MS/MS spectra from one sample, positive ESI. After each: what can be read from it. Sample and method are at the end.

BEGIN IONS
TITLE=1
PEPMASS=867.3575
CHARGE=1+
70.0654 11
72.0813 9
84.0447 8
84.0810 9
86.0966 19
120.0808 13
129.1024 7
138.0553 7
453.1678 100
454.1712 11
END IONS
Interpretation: Low-mass fragments fit 120.0808 C8H10N+, 86.0966 C5H12N+, 84.0810 C5H10N+, 72.0813 C4H10N+, 70.0654 C4H8N+. Commonly read as 86.0966 (leucine or isoleucine immonium), though other structures fit. Eluted at 4.9 min.

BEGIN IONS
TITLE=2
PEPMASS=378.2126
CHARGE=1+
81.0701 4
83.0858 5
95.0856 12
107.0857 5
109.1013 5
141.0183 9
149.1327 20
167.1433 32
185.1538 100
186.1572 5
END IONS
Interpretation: Ion formula probably C17H32NO8+. Eluted at 3.0 min.

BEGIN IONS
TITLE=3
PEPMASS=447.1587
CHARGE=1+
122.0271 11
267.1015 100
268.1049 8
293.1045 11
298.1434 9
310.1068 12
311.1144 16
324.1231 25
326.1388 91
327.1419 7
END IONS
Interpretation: Candidate ion formulas, none certain: C22H27N2O6S+ 0.33. Eluted at 2.4 min.

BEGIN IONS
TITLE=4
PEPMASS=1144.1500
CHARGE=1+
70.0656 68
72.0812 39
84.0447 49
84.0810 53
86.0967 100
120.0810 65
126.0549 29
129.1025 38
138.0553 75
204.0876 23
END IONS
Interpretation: Low-mass fragments fit 120.0810 C8H10N+, 86.0967 C5H12N+, 84.0810 C5H10N+, 84.0447 C4H6NO+, 70.0656 C4H8N+. Commonly read as 120.0810 (phenylalanine immonium), 86.0967 (leucine or isoleucine immonium), 84.0810 (lysine or pipecolate immonium), though other structures fit. Eluted at 4.5 min.

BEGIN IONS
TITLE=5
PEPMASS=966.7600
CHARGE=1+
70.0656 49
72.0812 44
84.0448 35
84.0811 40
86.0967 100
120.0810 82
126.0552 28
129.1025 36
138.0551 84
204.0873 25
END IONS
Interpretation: Low-mass fragments fit 120.0810 C8H10N+, 86.0967 C5H12N+, 84.0811 C5H10N+, 72.0812 C4H10N+, 70.0656 C4H8N+. Commonly read as 120.0810 (phenylalanine immonium), 86.0967 (leucine or isoleucine immonium), 84.0811 (lysine or pipecolate immonium), though other structures fit. Eluted at 4.6 min.

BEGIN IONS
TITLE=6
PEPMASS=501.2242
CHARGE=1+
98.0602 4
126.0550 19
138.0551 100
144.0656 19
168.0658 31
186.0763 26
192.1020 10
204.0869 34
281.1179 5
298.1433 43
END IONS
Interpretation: Ion formula probably C26H33N2O8+. Eluted at 2.4 min.

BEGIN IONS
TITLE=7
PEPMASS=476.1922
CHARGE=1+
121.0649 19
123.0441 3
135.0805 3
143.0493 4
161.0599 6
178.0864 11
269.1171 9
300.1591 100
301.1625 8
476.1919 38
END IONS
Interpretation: Ion formula probably C24H30NO9+. Eluted at 2.4 min.
Candidates for C24H29NO9 [M+H]+, with the chance of each: COc1ccc2c3c1OC1C(OC(=O)OCC4OC(O)C(O)C4O)=CCC4C(C2)N(C)CCC314 0.27 | something else 0.73

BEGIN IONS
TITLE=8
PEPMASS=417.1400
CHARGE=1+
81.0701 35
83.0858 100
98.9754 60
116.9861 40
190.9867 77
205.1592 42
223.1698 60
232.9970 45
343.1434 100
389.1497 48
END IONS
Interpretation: Likely metal adduct ion. Eluted at 3.6 min.

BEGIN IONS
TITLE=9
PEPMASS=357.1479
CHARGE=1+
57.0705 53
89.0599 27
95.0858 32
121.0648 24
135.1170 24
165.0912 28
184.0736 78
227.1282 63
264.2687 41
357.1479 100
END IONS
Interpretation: Candidate ion formulas, none certain: C16H25N2O5S+ 0.12. Low-mass fragments fit 135.1170 C10H15+, 95.0858 C7H11+, 89.0599 C4H9O2+, 57.0705 C4H9+. Commonly read as 89.0599 (polyethylene glycol unit), though other structures fit. Eluted at 5.3 min.

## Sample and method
Organism: Homo sapiens
MS platform: Q Exactive
Sample: extract: methanol; material: urine; clinical group: healthy; method: C18 positive ESI, Q Exactive
Project: Amerindians UrbanizationGradient
Accession: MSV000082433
